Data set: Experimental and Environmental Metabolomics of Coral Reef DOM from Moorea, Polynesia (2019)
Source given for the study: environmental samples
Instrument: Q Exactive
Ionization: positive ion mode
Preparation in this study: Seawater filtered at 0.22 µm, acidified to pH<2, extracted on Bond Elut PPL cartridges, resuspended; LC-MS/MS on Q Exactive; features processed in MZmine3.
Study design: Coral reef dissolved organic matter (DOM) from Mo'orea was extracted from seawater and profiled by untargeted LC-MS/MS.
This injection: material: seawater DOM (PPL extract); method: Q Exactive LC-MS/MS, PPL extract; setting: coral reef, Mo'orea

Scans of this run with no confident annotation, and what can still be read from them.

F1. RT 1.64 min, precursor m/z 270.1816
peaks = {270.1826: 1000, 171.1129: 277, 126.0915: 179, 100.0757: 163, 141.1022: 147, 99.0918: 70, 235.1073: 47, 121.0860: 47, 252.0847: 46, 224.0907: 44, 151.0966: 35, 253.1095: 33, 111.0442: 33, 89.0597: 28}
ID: Tentative composition C13H24N3O3+. Another ion of the same compound would help confirm this. Estimated probability 0.62.
Fragment ions: 270.1826: precursor; 171.1129: C8H15N2O2+ (C5H9NO lost); 141.1022: C7H13N2O+ (C6H11NO2 lost); 126.0915: C7H12NO+ (C6H12N2O2 lost); 121.0860: C5H13O3+ (C8H11N3 lost); 111.0442: C6H7O2+ (C7H17N3O lost); 100.0757: C5H10NO+ (C8H14N2O2 lost); 99.0918: C5H11N2+ (C8H13NO3 lost)

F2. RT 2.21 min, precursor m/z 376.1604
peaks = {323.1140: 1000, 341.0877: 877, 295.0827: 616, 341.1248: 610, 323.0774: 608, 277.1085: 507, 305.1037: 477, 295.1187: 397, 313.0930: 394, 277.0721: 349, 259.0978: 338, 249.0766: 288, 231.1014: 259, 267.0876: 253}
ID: C16H26NO9+; most likely C16H22O9 as [M+NH4]+. No structure assigned.

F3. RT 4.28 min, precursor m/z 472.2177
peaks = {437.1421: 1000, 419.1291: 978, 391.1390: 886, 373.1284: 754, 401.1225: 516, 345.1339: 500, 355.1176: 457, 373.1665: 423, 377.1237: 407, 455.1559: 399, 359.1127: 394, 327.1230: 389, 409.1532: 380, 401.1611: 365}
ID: No annotation.

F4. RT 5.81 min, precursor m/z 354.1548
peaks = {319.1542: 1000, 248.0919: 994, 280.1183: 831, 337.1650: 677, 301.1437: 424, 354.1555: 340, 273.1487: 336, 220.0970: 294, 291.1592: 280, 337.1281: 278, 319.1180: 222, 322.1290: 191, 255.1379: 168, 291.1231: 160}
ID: Composition C17H24NO7+; not identified further. Estimated probability 0.95.
Fragment ions: 354.1555: precursor; 337.1281: C17H21O7+ (NH3 lost); 322.1290: C16H20NO6+ (CH4O lost); 319.1180: C17H19O6+ (H2O + NH3 lost); 291.1231: C16H19O5+ (CH5NO2 lost); 280.1183: C14H18NO5+ (C3H6O2 lost); 248.0919: C13H14NO4+ (C4H10O3 lost); 220.0970: C12H14NO3+ (C5H10O4 lost)

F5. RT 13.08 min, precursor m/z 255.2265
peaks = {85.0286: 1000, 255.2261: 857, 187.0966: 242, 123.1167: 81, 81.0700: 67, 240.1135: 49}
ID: No annotation.
